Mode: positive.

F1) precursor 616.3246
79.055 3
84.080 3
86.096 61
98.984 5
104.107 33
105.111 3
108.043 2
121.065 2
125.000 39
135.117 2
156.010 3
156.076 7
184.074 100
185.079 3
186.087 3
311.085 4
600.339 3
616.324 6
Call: A weak lead: LPC 22:6;O3, C30H50NO10P, [M+H]+. Retention 2.7 min.
Peak assignments: 616.324: C30H51NO10P+ (precursor); 184.074: C5H15NO4P+; 125.000: C2H6O4P+; 104.107: C5H14NO+; 98.984: H4O4P+; 86.096: C5H12N+

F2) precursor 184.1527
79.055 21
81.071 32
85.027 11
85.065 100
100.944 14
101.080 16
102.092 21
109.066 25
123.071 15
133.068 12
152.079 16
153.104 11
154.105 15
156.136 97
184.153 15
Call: Reads as inorganic or metal-containing ion. A better scan would help confirm this. Retention 2.8 min.

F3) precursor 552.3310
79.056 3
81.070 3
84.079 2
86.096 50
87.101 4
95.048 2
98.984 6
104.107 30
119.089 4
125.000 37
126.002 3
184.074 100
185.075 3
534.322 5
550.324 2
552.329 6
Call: A weak lead: PC 18:1;O, C26H50NO9P, [M+H]+. Retention 2.8 min.
Peak assignments: 534.322: C26H49NO8P+ loss of H2O; 184.074: C5H15NO4P+; 125.000: C2H6O4P+; 104.107: C5H14NO+; 98.984: H4O4P+; 86.096: C5H12N+

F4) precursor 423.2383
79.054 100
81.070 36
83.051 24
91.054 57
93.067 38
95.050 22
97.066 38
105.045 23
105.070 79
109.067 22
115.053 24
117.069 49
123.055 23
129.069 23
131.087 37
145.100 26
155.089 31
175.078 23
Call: Tentative composition C23H35O7+. Retention 2.8 min.
Peak assignments: 145.100: C11H13+; 131.087: C10H11+; 129.069: C10H9+; 117.069: C9H9+; 115.053: C9H7+; 105.070: C8H9+; 97.066: C6H9O+; 95.050: C6H7O+; 91.054: C7H7+; 81.070: C6H9+; 79.054: C6H7+

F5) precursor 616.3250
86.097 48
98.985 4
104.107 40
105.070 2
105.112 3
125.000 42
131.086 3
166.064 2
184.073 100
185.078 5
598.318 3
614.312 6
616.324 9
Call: A weak lead: LPC 22:6;O3, C30H50NO10P, [M+H]+. Retention 2.8 min.
Peak assignments: 616.324: C30H51NO10P+ (precursor); 184.073: C5H15NO4P+; 125.000: C2H6O4P+; 104.107: C5H14NO+; 86.097: C5H12N+

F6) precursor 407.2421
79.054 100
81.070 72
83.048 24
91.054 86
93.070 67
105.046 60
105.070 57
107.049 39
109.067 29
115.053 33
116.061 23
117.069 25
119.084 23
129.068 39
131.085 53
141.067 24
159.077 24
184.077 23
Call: C23H35O6+; most likely C23H34O6 as [M+H]+. No structure assigned. Retention 2.9 min.
Peak assignments: 131.085: C10H11+; 117.069: C9H9+; 115.053: C9H7+; 107.049: C7H7O+; 105.070: C8H9+; 93.070: C7H9+; 91.054: C7H7+; 83.048: C5H7O+; 81.070: C6H9+; 79.054: C6H7+

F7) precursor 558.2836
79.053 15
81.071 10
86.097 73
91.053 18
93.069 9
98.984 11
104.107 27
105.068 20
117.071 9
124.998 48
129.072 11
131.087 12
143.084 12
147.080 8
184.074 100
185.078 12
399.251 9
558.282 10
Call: By mass alone: 104.107 C5H14NO+, 86.097 C5H12N+, 81.071 C6H9+. Often a marker: 104.107 (choline); isomers are possible. Retention 2.9 min.

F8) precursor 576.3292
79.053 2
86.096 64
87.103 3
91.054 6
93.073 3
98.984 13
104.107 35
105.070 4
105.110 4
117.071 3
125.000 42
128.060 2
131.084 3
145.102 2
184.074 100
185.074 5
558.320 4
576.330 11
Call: C28H51NO9P+; most likely C28H50NO9P as [M+H]+. No structure assigned. Retention 2.9 min.
Peak assignments: 576.330: C28H51NO9P+ (precursor); 184.074: C5H15NO4P+; 125.000: C2H6O4P+; 104.107: C5H14NO+; 98.984: H4O4P+; 91.054: C7H7+; 86.096: C5H12N+

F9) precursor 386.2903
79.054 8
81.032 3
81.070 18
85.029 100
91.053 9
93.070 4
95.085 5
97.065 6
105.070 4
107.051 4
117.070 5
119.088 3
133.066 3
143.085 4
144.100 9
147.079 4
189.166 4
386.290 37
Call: Tentative composition C21H40NO5+. A better scan would help confirm this. Retention 2.9 min.
Peak assignments: 386.290: C21H40NO5+ (precursor); 117.070: C9H9+; 107.051: C7H7O+; 105.070: C8H9+; 97.065: C6H9O+; 95.085: C7H11+; 91.053: C7H7+; 85.029: C4H5O2+; 81.070: C6H9+; 79.054: C6H7+

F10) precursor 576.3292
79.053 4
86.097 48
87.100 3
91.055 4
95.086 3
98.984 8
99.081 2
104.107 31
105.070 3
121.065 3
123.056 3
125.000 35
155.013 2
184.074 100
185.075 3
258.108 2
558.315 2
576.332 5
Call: C28H51NO9P+; most likely C28H50NO9P as [M+H]+. No structure assigned. Retention 2.9 min.
Peak assignments: 576.332: C28H51NO9P+ (precursor); 184.074: C5H15NO4P+; 125.000: C2H6O4P+; 104.107: C5H14NO+; 98.984: H4O4P+; 86.097: C5H12N+; 79.053: C6H7+

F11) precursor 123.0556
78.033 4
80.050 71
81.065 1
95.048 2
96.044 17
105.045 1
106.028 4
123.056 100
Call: [M+H]+ of C6H6N2O, probably Nicotinamide, NC(=O)c1cccnc1. Class: Pyridines and derivatives. Retention 2.9 min.
Peak assignments: 123.056: C6H7N2O+ (precursor); 106.028: C6H4NO+ loss of NH3; 96.044: C5H6NO+ loss of HCN; 80.050: C5H6N+ loss of HNCO; 78.033: C5H4N+ loss of CH3NO
Ranked candidates for C6H6N2O [M+H]+: Nicotinamide, NC(=O)c1cccnc1 (89%); none of these (11%)

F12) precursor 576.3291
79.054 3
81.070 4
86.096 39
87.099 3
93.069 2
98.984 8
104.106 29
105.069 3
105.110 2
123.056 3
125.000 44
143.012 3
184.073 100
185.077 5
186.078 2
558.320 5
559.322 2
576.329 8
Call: C28H51NO9P+; most likely C28H50NO9P as [M+H]+. No structure assigned. Class: Glycerophospholipids. Retention 3.0 min.
Peak assignments: 576.329: C28H51NO9P+ (precursor); 558.320: C28H49NO8P+ loss of H2O; 184.073: C5H15NO4P+; 125.000: C2H6O4P+; 104.106: C5H14NO+; 98.984: H4O4P+; 86.096: C5H12N+; 81.070: C6H9+

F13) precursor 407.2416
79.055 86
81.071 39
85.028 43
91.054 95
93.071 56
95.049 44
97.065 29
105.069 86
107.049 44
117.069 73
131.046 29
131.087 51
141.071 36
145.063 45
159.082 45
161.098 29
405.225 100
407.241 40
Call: C23H35O6+; most likely C23H34O6 as [M+H]+. No structure assigned. Retention 3.0 min.
Peak assignments: 407.241: C23H35O6+ (precursor); 145.063: C10H9O+; 141.071: C11H9+; 117.069: C9H9+; 107.049: C7H7O+; 105.069: C8H9+; 97.065: C6H9O+; 95.049: C6H7O+; 93.071: C7H9+; 91.054: C7H7+; 85.028: C4H5O2+; 81.071: C6H9+; 79.055: C6H7+

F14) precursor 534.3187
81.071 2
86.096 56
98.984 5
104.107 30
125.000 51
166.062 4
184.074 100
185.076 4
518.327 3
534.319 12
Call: Probably PC 18:2, C26H48NO8P, as [M+H]+. Retention 3.0 min.
Peak assignments: 534.319: C26H49NO8P+ (precursor); 184.074: C5H15NO4P+; 166.062: C5H13NO3P+; 125.000: C2H6O4P+; 104.107: C5H14NO+; 98.984: H4O4P+; 86.096: C5H12N+

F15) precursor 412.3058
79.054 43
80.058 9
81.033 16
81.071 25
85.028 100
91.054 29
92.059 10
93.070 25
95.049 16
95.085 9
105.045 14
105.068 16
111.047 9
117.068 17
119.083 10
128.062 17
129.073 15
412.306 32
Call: Tentative composition C23H42NO5+. Retention 3.1 min.
Peak assignments: 412.306: C23H42NO5+ (precursor); 117.068: C9H9+; 105.068: C8H9+; 95.085: C7H11+; 95.049: C6H7O+; 93.070: C7H9+; 91.054: C7H7+; 85.028: C4H5O2+; 81.071: C6H9+; 81.033: C5H5O+; 79.054: C6H7+

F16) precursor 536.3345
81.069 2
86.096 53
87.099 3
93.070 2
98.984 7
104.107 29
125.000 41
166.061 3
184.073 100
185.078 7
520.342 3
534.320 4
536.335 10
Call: C26H51NO8P+; most likely C26H50NO8P as [M+H]+. No structure assigned. Class: Glycerophospholipids. Retention 3.1 min.
Peak assignments: 536.335: C26H51NO8P+ (precursor); 184.073: C5H15NO4P+; 125.000: C2H6O4P+; 104.107: C5H14NO+; 98.984: H4O4P+; 86.096: C5H12N+

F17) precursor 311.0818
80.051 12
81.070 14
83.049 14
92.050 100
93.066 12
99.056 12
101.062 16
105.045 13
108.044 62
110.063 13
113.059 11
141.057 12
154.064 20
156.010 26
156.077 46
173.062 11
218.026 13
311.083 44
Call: [M+H]+ of C12H14N4O4S, probably Sulfadimethoxine, COc1cc(NS(=O)(=O)c2ccc(N)cc2)nc(OC)n1. Retention 3.1 min.
Peak assignments: 311.083: C12H15N4O4S+ (precursor); 218.026: C11H8NO2S+ loss of CH7N3O2; 156.077: C6H10N3O2+ (*Nc1cc(OC)nc(OC)n1); 113.059: C6H9O2+; 108.044: C6H6NO+; 105.045: C6H5N2+; 99.056: C4H7N2O+; 93.066: C2H9N2O2+; 92.050: C6H6N+ (*c1ccc(N)cc1); 83.049: C5H7O+; 81.070: C6H9+; 80.051: C5H6N+
Ranked candidates for C12H14N4O4S [M+H]+: Sulfadimethoxine, COc1cc(NS(=O)(=O)c2ccc(N)cc2)nc(OC)n1 (82%); sulphamoprine, COc1cc(OC)nc(NS(=O)(=O)c2ccc(N)cc2)n1 (9%); none of these (9%)

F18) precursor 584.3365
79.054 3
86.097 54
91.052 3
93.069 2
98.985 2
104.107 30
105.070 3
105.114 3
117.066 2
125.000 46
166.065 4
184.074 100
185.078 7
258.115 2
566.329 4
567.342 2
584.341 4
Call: A weak lead: LPC 22:6;O, C30H50NO8P, [M+H]+. Retention 3.1 min.
Peak assignments: 584.341: C30H51NO8P+ (precursor); 566.329: C30H49NO7P+ loss of H2O; 166.065: C12H8N+; 125.000: C2H6O4P+; 104.107: C5H14NO+; 86.097: C5H12N+

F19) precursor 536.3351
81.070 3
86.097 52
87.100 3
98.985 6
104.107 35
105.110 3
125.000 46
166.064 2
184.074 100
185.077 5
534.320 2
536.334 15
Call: C26H51NO8P+; most likely C26H50NO8P as [M+H]+. No structure assigned. Class: Glycerophospholipids. Retention 3.1 min.
Peak assignments: 536.334: C26H51NO8P+ (precursor); 184.074: C5H15NO4P+; 125.000: C2H6O4P+; 104.107: C5H14NO+; 98.985: H4O4P+; 86.097: C5H12N+

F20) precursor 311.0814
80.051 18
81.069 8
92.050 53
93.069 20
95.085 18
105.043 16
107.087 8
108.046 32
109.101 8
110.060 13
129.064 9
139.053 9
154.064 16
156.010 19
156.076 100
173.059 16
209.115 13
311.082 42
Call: [M+H]+ of C12H14N4O4S, probably Sulfadimethoxine, COc1cc(NS(=O)(=O)c2ccc(N)cc2)nc(OC)n1. Class: Benzene and substituted derivatives. Retention 3.1 min.
Peak assignments: 311.082: C12H15N4O4S+ (precursor); 156.076: C6H10N3O2+ (*Nc1cc(OC)nc(OC)n1); 110.060: C6H8NO+; 109.101: C8H13+; 108.046: C6H6NO+; 107.087: C8H11+; 95.085: C7H11+; 93.069: C7H9+; 92.050: C6H6N+ (*c1ccc(N)cc1); 81.069: C6H9+
Ranked candidates for C12H14N4O4S [M+H]+: Sulfadimethoxine, COc1cc(NS(=O)(=O)c2ccc(N)cc2)nc(OC)n1 (81%); sulphamoprine, COc1cc(OC)nc(NS(=O)(=O)c2ccc(N)cc2)n1 (9%); none of these (10%)

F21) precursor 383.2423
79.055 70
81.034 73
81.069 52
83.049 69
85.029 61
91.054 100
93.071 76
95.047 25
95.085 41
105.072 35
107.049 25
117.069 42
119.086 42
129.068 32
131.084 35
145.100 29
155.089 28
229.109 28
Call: By mass alone: 119.086 C9H11+, 93.071 C7H9+, 91.054 C7H7+, 85.029 C4H5O2+, 79.055 C6H7+. Often a marker: 91.054 (benzyl or tropylium); isomers are possible. Retention 3.1 min.

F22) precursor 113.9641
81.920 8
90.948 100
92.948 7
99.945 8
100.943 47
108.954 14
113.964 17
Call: Likely iron adduct ion: FeC2H4NO+. Retention 3.1 min.

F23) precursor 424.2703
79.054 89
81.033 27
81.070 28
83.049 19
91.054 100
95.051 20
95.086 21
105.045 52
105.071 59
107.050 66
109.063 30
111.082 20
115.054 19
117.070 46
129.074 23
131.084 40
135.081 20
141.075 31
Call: Tentative composition C23H38NO6+. Retention 3.2 min.
Peak assignments: 135.081: C9H11O+; 131.084: C10H11+; 117.070: C9H9+; 115.054: C9H7+; 109.063: C7H9O+; 107.050: C7H7O+; 105.071: C8H9+; 95.086: C7H11+; 91.054: C7H7+; 83.049: C5H7O+; 81.070: C6H9+; 81.033: C5H5O+; 79.054: C6H7+

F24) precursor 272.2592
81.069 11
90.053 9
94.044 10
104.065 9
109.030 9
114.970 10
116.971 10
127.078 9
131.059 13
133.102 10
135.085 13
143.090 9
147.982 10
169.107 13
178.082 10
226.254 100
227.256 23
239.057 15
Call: Tentative composition C16H34NO2+. Retention 3.2 min.
Peak assignments: 226.254: C15H32N+ loss of CH2O2; 133.102: C10H13+; 81.069: C6H9+

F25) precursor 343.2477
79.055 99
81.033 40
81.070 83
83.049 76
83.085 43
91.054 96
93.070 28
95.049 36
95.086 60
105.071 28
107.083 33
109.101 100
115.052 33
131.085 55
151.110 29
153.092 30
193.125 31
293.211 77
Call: C19H35O5+; most likely C19H34O5 as [M+H]+. No structure assigned. Retention 3.2 min.
Peak assignments: 293.211: C18H29O3+ loss of CH6O2; 153.092: C9H13O2+; 131.085: C10H11+; 109.101: C8H13+; 105.071: C8H9+; 95.086: C7H11+; 95.049: C6H7O+; 93.070: C7H9+; 91.054: C7H7+; 83.085: C6H11+; 83.049: C5H7O+; 81.070: C6H9+; 81.033: C5H5O+; 79.055: C6H7+

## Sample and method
Source: Mus musculus
Mass spectrometer: maXis
This injection: health: acute Trypanosoma cruzi infection (Chagas disease); material: heart tissue
Title: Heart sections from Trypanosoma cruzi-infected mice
